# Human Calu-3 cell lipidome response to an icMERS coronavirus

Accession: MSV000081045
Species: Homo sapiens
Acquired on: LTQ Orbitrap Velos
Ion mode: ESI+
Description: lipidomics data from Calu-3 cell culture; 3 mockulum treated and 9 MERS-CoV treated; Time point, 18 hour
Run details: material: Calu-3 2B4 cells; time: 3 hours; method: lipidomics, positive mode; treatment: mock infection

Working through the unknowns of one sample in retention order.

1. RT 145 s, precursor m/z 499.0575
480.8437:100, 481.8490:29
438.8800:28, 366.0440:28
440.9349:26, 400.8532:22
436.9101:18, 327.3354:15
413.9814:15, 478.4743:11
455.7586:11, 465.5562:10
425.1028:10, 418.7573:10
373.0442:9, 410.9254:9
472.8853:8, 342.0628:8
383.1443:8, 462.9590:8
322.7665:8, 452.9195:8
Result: Reads as inorganic or metal-containing ion. (p = 0.65)

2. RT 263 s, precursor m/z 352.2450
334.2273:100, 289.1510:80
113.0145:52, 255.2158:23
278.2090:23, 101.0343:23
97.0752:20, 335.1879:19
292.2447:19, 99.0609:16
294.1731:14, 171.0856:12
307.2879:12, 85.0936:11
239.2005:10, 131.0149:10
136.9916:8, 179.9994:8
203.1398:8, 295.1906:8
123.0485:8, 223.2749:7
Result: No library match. No formula scored well. Low-mass fragments fit 101.0343 C3H5N2O2+, 97.0752 C5H9N2+.

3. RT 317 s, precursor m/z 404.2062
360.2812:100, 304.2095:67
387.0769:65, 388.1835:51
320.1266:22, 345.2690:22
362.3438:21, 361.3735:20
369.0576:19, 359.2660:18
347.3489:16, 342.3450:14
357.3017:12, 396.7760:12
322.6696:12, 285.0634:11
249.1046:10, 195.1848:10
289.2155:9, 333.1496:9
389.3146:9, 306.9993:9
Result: Ion formula probably C22H30NO6+. This scan alone may not settle the call. Some main peaks are unassigned, so the spectrum may be mixed.

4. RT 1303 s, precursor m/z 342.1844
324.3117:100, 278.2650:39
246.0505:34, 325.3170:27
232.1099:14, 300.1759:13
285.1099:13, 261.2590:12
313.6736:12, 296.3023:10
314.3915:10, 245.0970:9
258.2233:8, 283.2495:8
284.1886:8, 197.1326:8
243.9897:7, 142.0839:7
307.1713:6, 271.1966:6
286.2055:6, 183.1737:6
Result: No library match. No formula scored well. Neutral losses: C2H2O to 300.1759.

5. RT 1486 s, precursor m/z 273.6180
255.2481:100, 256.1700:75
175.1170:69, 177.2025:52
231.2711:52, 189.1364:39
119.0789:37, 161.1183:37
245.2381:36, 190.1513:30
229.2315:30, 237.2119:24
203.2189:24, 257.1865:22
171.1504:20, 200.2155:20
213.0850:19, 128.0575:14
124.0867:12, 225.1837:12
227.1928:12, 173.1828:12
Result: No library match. No formula scored well.

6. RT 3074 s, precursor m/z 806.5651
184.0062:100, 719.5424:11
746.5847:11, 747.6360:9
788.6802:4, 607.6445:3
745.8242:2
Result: Ion formula probably C46H81NO8P+. (p = 0.50)

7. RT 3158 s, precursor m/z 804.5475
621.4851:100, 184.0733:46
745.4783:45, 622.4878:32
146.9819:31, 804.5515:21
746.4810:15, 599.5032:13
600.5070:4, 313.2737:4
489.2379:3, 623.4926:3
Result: A weak lead: PC 36:4, C44H80NO8P, [M+Na]+. (p = 0.61).
Peaks: 804.5515: C44H80NNaO8P+ (precursor) | 745.4783: C41H71NaO8P+ (loss of C3H9N) | 599.5032: C39H67O4+ | 313.2737: C19H37O3+ | 146.9819: C2H5NaO4P+

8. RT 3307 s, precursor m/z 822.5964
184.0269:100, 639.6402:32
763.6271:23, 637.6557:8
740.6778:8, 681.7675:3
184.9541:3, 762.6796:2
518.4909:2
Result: Ion formula probably C47H85NO8P+.

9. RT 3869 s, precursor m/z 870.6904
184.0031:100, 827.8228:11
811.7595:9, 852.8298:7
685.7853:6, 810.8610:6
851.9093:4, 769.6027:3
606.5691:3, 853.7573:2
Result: A weak lead: PC 42:2, C50H97NO8P, [M]+. (p = 0.51)

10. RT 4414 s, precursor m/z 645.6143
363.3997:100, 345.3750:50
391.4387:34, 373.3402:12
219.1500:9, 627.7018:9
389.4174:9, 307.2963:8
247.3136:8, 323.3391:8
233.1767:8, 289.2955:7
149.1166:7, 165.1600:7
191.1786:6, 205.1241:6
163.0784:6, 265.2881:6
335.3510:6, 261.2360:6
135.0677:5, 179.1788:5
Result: Ion formula probably C43H81O3+.

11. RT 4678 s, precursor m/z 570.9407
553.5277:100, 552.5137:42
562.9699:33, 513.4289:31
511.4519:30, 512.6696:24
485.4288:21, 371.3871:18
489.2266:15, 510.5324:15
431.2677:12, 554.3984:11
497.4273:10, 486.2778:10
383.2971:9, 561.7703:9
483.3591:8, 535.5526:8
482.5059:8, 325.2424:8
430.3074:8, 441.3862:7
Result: Reads as inorganic or metal-containing ion. This scan alone may not settle the call. (p = 0.78)

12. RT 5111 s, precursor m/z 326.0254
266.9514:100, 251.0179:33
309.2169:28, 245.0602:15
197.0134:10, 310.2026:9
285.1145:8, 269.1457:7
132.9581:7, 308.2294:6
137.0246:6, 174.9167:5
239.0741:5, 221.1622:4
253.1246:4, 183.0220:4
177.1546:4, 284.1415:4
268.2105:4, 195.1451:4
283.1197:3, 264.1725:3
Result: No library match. Candidate ion formulas, none certain: C12H12N3O4S2+, score 0.25.

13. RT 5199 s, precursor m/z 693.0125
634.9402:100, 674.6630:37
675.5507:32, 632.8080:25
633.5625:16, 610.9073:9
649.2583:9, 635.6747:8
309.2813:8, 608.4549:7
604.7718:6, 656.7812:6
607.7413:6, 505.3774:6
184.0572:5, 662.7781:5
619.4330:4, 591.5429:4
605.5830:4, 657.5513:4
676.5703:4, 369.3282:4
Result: Reads as inorganic or metal-containing ion. (p = 0.65)
